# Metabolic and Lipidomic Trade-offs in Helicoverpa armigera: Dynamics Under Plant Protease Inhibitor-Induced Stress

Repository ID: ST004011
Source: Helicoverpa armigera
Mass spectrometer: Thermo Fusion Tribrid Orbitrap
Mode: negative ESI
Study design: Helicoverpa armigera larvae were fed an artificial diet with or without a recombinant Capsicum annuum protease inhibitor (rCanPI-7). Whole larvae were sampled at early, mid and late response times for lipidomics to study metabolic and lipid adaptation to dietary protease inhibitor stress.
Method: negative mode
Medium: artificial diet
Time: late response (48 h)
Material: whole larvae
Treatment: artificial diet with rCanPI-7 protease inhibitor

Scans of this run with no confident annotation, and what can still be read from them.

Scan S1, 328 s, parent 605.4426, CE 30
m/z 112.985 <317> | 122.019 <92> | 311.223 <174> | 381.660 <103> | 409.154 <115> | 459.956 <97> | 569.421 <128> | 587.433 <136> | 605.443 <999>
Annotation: Best ion formula, uncertain: C36H61O7-.

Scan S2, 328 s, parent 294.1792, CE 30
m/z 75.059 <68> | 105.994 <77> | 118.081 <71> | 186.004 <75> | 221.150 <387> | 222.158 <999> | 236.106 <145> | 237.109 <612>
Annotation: Composition C17H25O4-; not identified further. The selected precursor is its M+1 isotope peak.

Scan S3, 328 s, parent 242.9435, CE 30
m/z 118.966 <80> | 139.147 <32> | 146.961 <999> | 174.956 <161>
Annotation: Likely inorganic or metal-containing ion. A better scan would help confirm this. Confidence 0.78.

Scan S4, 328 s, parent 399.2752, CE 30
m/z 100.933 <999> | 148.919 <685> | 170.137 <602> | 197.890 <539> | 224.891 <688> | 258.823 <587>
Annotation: Best ion formula, uncertain: C22H39O6-. Much of the strong signal is not assigned to this ion.

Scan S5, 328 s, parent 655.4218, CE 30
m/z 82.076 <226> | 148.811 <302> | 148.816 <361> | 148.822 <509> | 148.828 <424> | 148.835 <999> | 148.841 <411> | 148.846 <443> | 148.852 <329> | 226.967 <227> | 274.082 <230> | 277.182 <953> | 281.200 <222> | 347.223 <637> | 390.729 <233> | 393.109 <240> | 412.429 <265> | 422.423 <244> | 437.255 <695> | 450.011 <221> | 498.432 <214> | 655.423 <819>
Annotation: Ion C39H59O8-, likely [M-H]- of C39H60O8; structure open. Much of the strong signal is not assigned to this ion.

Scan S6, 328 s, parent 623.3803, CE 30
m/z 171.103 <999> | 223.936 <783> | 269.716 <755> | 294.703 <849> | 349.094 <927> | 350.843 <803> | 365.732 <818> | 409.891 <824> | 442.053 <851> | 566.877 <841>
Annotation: Best ion formula, uncertain: C34H55O10-. A better scan would help confirm this. Much of the strong signal is not assigned to this ion.

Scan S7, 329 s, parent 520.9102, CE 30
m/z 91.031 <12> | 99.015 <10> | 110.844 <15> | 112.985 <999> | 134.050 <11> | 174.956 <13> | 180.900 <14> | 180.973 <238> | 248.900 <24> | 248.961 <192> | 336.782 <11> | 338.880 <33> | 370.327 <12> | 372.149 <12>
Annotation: Likely inorganic or metal-containing ion. Confidence 0.80.

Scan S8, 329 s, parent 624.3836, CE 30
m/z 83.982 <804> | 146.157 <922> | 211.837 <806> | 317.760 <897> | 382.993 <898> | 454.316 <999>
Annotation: Best ion formula, uncertain: C34H55O10-. The selected precursor is its M+1 isotope peak.
